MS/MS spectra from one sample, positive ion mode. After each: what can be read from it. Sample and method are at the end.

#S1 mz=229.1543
- 84.0444	20 (C4H6NO+)
- 84.0802	7 (C5H10N+)
- 86.0956	99 (C5H12N+)
- 87.0981	5
- 110.0728	6
- 116.0705	100 (C5H10NO2+)
- 117.0703	6 (C9H9+)
- 118.0829	4
- 118.9374	4
- 137.0929	5
- 141.1029	9
- 156.0882	5
- 168.0825	10
- 183.0921	7
- 184.0927	6
- 211.1072	6
Identity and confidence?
C11H21N2O3+; most likely C11H20N2O3 as [M+H]+. No structure assigned. Class: Carboxylic acids and derivatives. Confidence 0.81. RT = 115 s.
Possible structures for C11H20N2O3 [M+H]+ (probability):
- Leucylproline, CC(C)CC(N)C(=O)N1CCCC1C(=O)O, p=14%
- H-Ile-Pro-OH, CCC(C)C(N)C(=O)N1CCCC1C(=O)O, p=13%
- none of these, p=73%

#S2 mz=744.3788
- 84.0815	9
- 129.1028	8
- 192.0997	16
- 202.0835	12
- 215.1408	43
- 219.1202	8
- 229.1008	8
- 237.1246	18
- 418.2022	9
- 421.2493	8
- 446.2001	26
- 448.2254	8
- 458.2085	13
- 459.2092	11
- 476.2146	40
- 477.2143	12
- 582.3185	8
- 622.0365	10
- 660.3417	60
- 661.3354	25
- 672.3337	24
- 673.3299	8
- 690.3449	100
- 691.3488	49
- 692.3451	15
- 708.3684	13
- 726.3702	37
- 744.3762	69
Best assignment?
Neutral losses: 3 H2O to 690.3449. By mass alone: 129.1028 C6H13N2O+. No formula scored well. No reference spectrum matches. RT = 117 s

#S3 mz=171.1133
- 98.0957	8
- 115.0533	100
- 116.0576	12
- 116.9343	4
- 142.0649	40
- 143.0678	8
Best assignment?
Ion formula probably C8H15N2O2+. Much of the strong signal is not assigned to this ion. RT = 118 s

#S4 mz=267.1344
- 84.0433	13 (C4H6NO+)
- 84.0797	17 (C5H10N+)
- 86.0973	7
- 93.0684	5
- 101.0733	4
- 109.0764	9 (C6H9N2+)
- 110.0674	4
- 112.9968	5
- 115.0868	5 (C5H11N2O+)
- 116.0691	6
- 120.0797	100 (C8H10N+)
- 121.0849	9
- 123.0796	5 (C8H11O+)
- 129.1038	9
- 130.0485	4
- 130.0691	7
- 137.0443	6
- 144.0745	7
- 146.0586	14 (C9H8NO+)
- 158.0938	6
- 166.0847	13
- 176.1154	4
- 183.1510	16
- 188.0716	6
- 200.0218	5
- 211.1419	8
Which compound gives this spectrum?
Ion formula probably C13H19N2O4+. Class: Carboxylic acids and derivatives. Confidence 0.53. RT = 119 s

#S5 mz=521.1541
- 84.0437	11 (C4H6NO+)
- 86.0956	10 (C5H12N+)
- 96.0458	6
- 100.0200	8
- 102.0537	10
- 130.0493	16 (C5H8NO3+)
- 134.0455	8
- 146.0276	100
- 146.0586	10
- 147.0329	15
- 148.0212	6 (C8H6NS+)
- 148.0595	9 (C5H10NO4+)
- 164.1055	12
- 188.0714	10
- 194.1186	15
- 217.0672	28
- 230.1389	49 (C11H20NO4+)
- 241.0821	24 (C10H13N2O5+)
- 242.0740	7 (C13H12N3S+)
- 244.1276	8 (C10H18N3O4+)
- 245.0603	34
- 246.1377	7
- 248.1472	10
- 259.0913	16 (C10H15N2O6+)
- 263.1757	24 (C15H23N2O2+)
- 264.1778	8
- 370.1620	8
- 435.2150	11
Which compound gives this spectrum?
Ion formula probably C19H29N4O11S+. Confidence 0.58. RT = 119 s

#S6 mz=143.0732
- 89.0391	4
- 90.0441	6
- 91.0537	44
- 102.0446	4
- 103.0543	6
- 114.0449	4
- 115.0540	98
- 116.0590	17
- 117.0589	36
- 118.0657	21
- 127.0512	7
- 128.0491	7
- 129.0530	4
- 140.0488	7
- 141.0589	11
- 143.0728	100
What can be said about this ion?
By mass alone: 128.0491 C9H6N+, 115.0540 C9H7+, 103.0543 C8H7+. No formula scored well. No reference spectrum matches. RT = 119 s

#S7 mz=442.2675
- 84.0444	12 (C4H6NO+)
- 84.0747	9
- 85.0362	8
- 86.0955	28 (C5H12N+)
- 97.0277	10 (C5H5O2+)
- 98.0607	10 (C5H8NO+)
- 110.0739	11
- 127.0866	8 (C6H11N2O+)
- 129.1013	11 (C6H13N2O+)
- 133.0429	13
- 133.0566	13
- 148.0742	9
- 155.0782	13
- 171.0768	15 (C7H11N2O3+)
- 188.0730	12
- 213.0913	31 (C14H13O2+)
- 217.0874	9
- 221.0891	8
- 230.1129	100 (C9H16N3O4+)
- 231.1152	23
- 244.1401	14 (C9H18N5O3+)
- 245.1136	10 (C10H17N2O5+)
- 274.1485	8
- 280.1364	9
- 327.1569	9
- 329.1860	18 (C19H25N2O3+)
- 330.1913	8
- 347.9083	9
What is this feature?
Ion formula probably C20H36N5O6+. A better scan would help confirm this. Confidence 0.74. RT = 120 s

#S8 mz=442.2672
- 84.0467	6
- 84.0806	8 (C5H10N+)
- 86.0961	38 (C5H12N+)
- 110.0700	14 (C5H8N3+)
- 112.0866	7 (C5H10N3+)
- 129.1010	7 (C6H13N2O+)
- 133.0598	18 (C4H9N2O3+)
- 140.0719	7
- 146.0605	5 (C9H8NO+)
- 157.1010	7 (C12H13+)
- 167.0848	6 (C13H11+)
- 171.0764	11 (C7H11N2O3+)
- 175.0521	6
- 183.1085	6 (C4H15N4O4+)
- 185.1638	17 (C10H21N2O+)
- 188.0754	13
- 200.0672	6
- 207.8819	5
- 213.0873	21 (C9H13N2O4+)
- 216.1254	6
- 223.0732	6
- 227.1003	5
- 230.1132	100 (C9H16N3O4+)
- 231.1149	14
- 243.0435	11
- 244.1298	10
- 245.0289	5
- 279.1143	5
Identity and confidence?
C20H36N5O6+; most likely C20H35N5O6 as [M+H]+. No structure assigned. A better scan would help confirm this. Confidence 0.90. RT = 121 s.
Possible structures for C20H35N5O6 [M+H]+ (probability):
- CC(C)CC(N)C(=O)NC(C(=O)N1CCCC1C(=O)NC(CC(N)=O)C(=O)O)C(C)C (in silico), p=7%
- CCC(C)C(N)C(=O)NC(C(=O)N1CCCC1C(=O)NC(CC(N)=O)C(=O)O)C(C)C (in silico), p=5%
- none of these, p=88%

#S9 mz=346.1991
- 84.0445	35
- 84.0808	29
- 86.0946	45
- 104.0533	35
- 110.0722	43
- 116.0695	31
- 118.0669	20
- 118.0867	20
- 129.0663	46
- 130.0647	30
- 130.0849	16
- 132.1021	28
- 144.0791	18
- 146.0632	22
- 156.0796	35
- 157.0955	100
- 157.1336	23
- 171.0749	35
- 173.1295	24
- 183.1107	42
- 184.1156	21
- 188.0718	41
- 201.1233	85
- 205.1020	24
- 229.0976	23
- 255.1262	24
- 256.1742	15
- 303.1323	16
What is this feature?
C15H28N3O6+; most likely C15H27N3O6 as [M+H]+. No structure assigned. RT = 121 s

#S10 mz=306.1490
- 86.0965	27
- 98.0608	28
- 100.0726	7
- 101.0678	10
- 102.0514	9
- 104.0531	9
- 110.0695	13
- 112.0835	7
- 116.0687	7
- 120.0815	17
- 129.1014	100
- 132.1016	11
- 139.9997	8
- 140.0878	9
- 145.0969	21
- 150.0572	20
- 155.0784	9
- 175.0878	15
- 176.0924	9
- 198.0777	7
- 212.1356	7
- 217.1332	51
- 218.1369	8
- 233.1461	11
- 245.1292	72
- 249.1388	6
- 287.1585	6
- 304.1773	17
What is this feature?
Ion formula probably C12H24N3O4S+. A better scan would help confirm this. RT = 123 s

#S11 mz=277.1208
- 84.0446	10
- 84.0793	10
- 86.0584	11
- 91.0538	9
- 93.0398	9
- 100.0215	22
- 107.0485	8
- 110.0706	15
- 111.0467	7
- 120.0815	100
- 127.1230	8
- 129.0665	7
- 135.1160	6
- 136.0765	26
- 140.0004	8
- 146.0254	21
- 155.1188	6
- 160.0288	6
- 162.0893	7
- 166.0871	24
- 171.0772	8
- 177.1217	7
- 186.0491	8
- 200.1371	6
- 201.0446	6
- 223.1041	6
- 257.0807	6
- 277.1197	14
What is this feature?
By mass alone: 135.1160 C10H15+, 127.1230 C7H15N2+, 110.0706 C5H8N3+, 91.0538 C7H7+, 84.0446 C4H6NO+. No formula scored well. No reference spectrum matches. RT = 124 s

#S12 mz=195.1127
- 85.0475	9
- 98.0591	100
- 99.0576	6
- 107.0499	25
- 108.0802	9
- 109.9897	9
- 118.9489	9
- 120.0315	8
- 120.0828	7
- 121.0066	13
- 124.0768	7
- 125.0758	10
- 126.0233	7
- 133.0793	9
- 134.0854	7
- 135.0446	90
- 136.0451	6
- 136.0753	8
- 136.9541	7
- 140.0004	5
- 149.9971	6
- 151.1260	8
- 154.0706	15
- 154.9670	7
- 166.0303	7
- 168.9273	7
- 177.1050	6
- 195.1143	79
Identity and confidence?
The ion at 98.0591 would be the monomer if this is a proton-bound dimer. Candidate ion formulas, none certain: C10H15N2O2+, score 0.69. If right, neutral C10H14N2O2, [M+H]+. Under C10H15N2O2+: fragment formulas: 136.0753 C8H10NO+, 135.0446 C8H7O2+, 108.0802 C7H10N+, 98.0591 C5H8NO+. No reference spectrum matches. RT = 127 s

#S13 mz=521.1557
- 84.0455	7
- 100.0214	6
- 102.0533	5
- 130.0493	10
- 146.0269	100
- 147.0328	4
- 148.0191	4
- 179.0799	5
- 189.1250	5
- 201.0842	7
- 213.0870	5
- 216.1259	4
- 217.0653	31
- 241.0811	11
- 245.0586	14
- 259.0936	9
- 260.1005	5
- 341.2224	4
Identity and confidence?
By mass alone: 130.0493 C5H8NO3+. Candidate ion formulas, none certain: C22H30N2NaO9S+, score 0.09. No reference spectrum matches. RT = 127 s

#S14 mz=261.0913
- 84.0438	36 (C4H6NO+)
- 84.0800	28 (C5H10N+)
- 85.0265	14
- 86.0968	30 (C5H12N+)
- 90.9490	10
- 91.0562	8
- 94.0638	12
- 95.0578	12
- 96.0781	10
- 110.0701	9
- 111.0559	12 (C5H7N2O+)
- 111.0780	9
- 112.0890	12
- 120.0807	17 (C8H10N+)
- 123.0891	8
- 129.0995	10
- 130.0471	17
- 130.0835	12
- 131.9523	8
- 134.0666	8
- 139.0490	34 (C6H7N2O2+)
- 167.0825	100
- 171.1151	8
- 172.0246	10
- 195.0766	73 (C9H11N2O3+ (loss of CH6OS))
- 195.1136	9
- 215.1404	8
- 230.1066	8
What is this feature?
Ion formula probably C10H17N2O4S+. A better scan would help confirm this. Confidence 0.84. RT = 128 s

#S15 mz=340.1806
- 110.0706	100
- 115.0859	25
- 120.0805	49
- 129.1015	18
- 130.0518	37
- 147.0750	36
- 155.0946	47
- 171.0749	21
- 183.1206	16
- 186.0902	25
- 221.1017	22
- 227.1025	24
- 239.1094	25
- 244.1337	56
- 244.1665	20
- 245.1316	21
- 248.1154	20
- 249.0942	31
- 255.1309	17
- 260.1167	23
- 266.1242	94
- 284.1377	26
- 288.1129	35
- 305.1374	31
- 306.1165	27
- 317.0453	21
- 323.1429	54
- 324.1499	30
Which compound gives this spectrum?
By mass alone: 120.0805 C8H10N+, 115.0859 C5H11N2O+, 110.0706 C5H8N3+. Possible markers: 120.0805 (phenylalanine immonium), 110.0706 (histidine immonium). No formula scored well. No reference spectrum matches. RT = 129 s

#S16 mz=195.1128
- 84.0789	7
- 98.0595	100 (C5H8NO+ (loss of C5H7NO))
- 107.0482	22 (C7H7O+ (loss of C3H8N2O))
- 121.9910	5
- 135.0428	28 (C8H7O2+ (loss of C2H8N2))
- 136.0485	7
- 195.1136	41 (C10H15N2O2+ (precursor))
Best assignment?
Composition C10H15N2O2+; not identified further. A better scan would help confirm this. Confidence 0.96. RT = 130 s

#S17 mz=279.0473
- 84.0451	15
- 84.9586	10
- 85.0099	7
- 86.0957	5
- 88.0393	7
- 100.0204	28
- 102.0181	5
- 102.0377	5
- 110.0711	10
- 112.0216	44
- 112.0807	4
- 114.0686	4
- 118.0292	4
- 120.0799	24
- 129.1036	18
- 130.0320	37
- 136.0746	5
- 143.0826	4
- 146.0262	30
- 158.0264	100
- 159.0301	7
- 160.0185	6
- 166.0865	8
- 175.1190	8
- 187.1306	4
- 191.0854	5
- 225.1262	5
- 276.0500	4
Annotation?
By mass alone: 88.0393 C3H6NO2+. Candidate ion formulas, none certain: C9H15N2O4S2+, score 0.20. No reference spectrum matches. RT = 131 s

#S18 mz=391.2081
- 84.0795	8
- 86.0588	9 (C4H8NO+)
- 86.0953	11 (C5H12N+)
- 110.0696	19
- 116.0700	15 (C5H10NO2+)
- 120.0810	17 (C8H10N+)
- 129.1021	7 (C6H13N2O+)
- 150.0905	26 (C9H12NO+)
- 164.1058	12 (C10H14NO+)
- 177.1021	6 (C10H13N2O+)
- 189.0866	21 (C7H13N2O4+)
- 198.1138	8
- 210.1124	7 (C11H16NO3+)
- 212.1271	13 (C11H18NO3+)
- 213.1323	7
- 216.1225	16 (C10H18NO4+)
- 230.1388	100 (C11H20NO4+)
- 231.1433	10
- 242.1021	10 (C11H16NO5+)
- 248.1479	7 (C11H22NO5+)
- 307.1651	38 (C16H23N2O4+ (loss of CH8O4))
- 308.1706	8
- 309.1820	36
- 310.1844	8
- 355.1865	34 (C17H27N2O6+ (loss of 2 H2O))
- 356.1877	7
- 357.2028	8
- 373.1954	7 (C17H29N2O7+ (loss of H2O))
Which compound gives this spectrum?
C17H31N2O8+; most likely C17H30N2O8 as [M+H]+. No structure assigned. Class: Carboxylic acids and derivatives. A better scan would help confirm this. Confidence 0.87. RT = 133 s.
Possible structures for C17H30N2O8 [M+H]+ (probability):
- CC(C)CC(NCC(=O)C(O)C(O)C(O)CO)C(=O)N1CCCC1C(=O)O (in silico), p=16%
- none of these, p=84%

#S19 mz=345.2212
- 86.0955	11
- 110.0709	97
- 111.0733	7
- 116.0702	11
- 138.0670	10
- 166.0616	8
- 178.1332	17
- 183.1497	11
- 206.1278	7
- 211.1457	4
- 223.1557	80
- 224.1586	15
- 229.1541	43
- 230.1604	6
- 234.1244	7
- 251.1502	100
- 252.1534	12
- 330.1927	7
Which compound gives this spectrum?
Probably not a sample metabolite as such: magnesium adduct ion, MgC13H34N2O5Na+. Confidence 0.51. RT = 164 s

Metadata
Source given for the study: multiple bacteria species
Instrument: maXis
Strain: Propionibacterium sp. 5_U_42FAA
Method: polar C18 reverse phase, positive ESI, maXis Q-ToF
Extract: methanol
Material: bacterial culture
Time: 72 h anaerobic incubation
Medium: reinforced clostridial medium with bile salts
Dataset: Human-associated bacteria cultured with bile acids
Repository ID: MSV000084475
